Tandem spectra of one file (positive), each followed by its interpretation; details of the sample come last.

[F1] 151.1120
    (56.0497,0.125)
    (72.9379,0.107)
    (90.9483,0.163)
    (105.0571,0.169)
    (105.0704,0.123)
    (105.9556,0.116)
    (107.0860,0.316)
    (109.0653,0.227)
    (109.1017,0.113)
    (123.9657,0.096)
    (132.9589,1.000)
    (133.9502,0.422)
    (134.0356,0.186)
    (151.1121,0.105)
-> Best ion formula, uncertain: C10H15O+. Much of the strong signal is not assigned to this ion. Observed at 1.3 min.

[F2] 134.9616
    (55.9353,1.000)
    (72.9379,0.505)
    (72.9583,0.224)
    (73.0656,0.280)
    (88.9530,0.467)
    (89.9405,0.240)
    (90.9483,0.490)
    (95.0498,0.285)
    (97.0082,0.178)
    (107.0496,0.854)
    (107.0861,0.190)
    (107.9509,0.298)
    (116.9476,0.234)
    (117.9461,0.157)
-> Likely iron adduct ion: FeCH5NO3+. Observed at 1.3 min.

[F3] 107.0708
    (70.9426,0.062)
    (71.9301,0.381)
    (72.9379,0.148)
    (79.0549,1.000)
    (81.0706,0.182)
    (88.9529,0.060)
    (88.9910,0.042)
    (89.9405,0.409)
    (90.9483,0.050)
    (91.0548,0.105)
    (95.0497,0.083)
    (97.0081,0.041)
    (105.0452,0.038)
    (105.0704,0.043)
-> Best ion formula, uncertain: C4H11O3+. Another ion of the same compound would help confirm this. Much of the strong signal is not assigned to this ion. Observed at 1.3 min.

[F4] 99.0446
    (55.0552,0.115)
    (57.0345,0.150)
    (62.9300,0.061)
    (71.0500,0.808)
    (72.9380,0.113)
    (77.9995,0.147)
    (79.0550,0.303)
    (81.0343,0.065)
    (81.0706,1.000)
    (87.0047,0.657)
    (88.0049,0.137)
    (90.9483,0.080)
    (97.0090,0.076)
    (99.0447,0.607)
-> Best ion formula, uncertain: C5H7O2+. Observed at 1.3 min.

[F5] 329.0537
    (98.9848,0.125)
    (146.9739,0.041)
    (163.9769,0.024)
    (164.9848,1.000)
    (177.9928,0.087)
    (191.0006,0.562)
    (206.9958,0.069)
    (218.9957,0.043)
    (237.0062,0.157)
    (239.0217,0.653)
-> Likely iron adduct ion: FeC9H21O9+. Observed at 1.4 min.

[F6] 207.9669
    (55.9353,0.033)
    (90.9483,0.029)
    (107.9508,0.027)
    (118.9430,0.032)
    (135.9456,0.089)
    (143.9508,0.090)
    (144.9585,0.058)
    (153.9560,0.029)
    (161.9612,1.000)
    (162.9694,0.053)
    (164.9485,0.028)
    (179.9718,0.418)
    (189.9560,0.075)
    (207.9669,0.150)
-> Reads as inorganic or metal-containing ion. Observed at 1.4 min.

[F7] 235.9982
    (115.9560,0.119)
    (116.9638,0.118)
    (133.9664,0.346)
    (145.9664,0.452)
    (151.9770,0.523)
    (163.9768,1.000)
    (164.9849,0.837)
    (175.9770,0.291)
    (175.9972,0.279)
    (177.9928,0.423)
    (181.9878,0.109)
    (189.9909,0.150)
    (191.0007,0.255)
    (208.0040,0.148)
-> Reads as inorganic or metal-containing ion. Observed at 1.4 min.

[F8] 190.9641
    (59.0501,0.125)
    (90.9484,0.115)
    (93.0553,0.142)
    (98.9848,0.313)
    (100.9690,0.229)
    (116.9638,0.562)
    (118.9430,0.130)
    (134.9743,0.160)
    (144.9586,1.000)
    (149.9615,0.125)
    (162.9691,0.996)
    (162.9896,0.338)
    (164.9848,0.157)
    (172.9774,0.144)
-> Reads as inorganic or metal-containing ion. Observed at 1.4 min.

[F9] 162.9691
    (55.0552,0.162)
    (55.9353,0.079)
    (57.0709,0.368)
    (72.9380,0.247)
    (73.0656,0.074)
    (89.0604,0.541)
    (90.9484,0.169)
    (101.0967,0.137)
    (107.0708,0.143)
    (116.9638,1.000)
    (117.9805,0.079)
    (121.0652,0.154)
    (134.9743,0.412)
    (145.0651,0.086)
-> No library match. No confident formula. Precursor loses CO to 134.9743, CH2O2 to 116.9638. Observed at 1.4 min.

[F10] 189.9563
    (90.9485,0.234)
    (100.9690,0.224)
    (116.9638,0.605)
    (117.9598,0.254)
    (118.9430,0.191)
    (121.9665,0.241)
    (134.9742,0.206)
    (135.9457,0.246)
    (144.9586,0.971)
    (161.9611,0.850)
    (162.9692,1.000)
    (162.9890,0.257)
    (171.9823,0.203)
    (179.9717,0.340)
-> Reads as inorganic or metal-containing ion. Observed at 1.4 min.

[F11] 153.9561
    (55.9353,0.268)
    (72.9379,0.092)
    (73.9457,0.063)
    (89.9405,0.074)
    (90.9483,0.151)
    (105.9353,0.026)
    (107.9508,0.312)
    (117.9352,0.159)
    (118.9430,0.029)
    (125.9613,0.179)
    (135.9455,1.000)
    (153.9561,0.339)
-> Reads as inorganic or metal-containing ion. Observed at 1.4 min.

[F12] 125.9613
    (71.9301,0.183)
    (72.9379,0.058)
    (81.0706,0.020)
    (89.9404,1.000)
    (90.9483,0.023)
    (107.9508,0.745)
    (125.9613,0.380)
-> Reads as inorganic or metal-containing ion. Observed at 1.4 min.

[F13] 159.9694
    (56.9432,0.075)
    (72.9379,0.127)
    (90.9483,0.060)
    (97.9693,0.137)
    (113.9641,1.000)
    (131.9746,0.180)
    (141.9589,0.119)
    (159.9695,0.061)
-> Reads as inorganic or metal-containing ion. Observed at 1.4 min.

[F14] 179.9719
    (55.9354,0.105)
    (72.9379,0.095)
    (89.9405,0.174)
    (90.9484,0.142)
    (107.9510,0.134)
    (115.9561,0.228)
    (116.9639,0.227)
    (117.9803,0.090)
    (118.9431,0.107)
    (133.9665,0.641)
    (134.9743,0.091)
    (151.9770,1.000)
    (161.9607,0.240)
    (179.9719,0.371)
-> Reads as inorganic or metal-containing ion. Observed at 1.4 min.

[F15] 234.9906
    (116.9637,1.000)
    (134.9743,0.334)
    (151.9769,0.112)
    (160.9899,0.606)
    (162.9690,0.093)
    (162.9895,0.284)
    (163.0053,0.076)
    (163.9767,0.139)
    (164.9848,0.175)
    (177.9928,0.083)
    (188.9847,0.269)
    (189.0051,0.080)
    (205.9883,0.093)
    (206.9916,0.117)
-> Likely iron adduct ion: FeC6H11O6+. Observed at 1.4 min.

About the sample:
Source: Mus musculus
MS platform: Q-Exactive
Study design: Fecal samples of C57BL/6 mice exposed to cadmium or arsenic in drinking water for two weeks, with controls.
Run details: time: 2 weeks exposure; medium: drinking water; strain: C57BL/6; material: feces; method: nanoLC Q-Exactive positive DDA
Study: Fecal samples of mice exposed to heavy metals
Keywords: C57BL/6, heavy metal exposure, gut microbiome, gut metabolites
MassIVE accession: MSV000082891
